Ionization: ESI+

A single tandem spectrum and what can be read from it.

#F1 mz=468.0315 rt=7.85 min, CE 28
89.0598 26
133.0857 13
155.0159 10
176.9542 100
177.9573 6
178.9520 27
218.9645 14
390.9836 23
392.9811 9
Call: Likely inorganic or metal-containing ion. Estimated probability 0.65.
